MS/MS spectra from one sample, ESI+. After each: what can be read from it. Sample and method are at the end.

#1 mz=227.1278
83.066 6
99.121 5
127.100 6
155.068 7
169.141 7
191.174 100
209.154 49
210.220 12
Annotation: Tentative composition C12H19O4+. This scan alone may not settle the call. Much of the strong signal is not assigned to this ion. Observed at 8.9 min.

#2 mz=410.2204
242.106 1 C11H17ClN3O+
243.090 2 C11H16ClN2O2+
326.163 13 C16H25ClN3O2+
327.147 5 C16H24ClN2O3+
336.147 11 C17H23ClN3O2+
374.243 1 C21H32N3O3+
392.210 2 C21H31ClN3O2+
410.221 100 C21H33ClN3O3+ (precursor)
Annotation: Tentative composition C21H33ClN3O3+. Observed at 9.0 min.

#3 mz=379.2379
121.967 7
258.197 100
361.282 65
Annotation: Tentative composition C24H31N2O2+. Observed at 9.2 min.

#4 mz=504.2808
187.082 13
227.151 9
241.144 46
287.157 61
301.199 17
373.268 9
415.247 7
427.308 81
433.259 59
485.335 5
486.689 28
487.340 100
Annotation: Tentative composition C24H42NO10+. This scan alone may not settle the call. Much of the strong signal is not assigned to this ion. Observed at 9.4 min.

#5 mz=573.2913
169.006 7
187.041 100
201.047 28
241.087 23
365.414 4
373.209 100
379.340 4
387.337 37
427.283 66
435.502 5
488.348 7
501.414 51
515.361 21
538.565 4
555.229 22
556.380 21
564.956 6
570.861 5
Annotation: The ion is C28H45O12+. This scan alone may not settle the call. Much of the strong signal is not assigned to this ion. Observed at 9.4 min.

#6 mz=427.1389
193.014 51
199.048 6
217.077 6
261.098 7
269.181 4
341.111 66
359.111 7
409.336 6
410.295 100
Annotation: Tentative composition C23H23O8+. This scan alone may not settle the call. Much of the strong signal is not assigned to this ion. Observed at 9.7 min.

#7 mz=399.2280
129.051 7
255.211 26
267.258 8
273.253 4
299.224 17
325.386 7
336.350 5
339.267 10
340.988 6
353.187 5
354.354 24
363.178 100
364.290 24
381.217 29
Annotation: Tentative composition C23H31N2O4+. Observed at 9.7 min.

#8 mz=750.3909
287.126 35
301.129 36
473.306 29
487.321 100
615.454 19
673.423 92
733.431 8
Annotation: The ion is C35H60NO16+. This scan alone may not settle the call. Observed at 9.8 min.

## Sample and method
Sample origin: Homo sapiens
Acquired on: LTQ Orbitrap Velos
Sample: method: lipidomics LC-MS/MS, positive mode, HSS T3, LTQ Orbitrap Velos; material: primary lung fibroblasts; treatment: mock infection (no virus); time: 48 h
Title: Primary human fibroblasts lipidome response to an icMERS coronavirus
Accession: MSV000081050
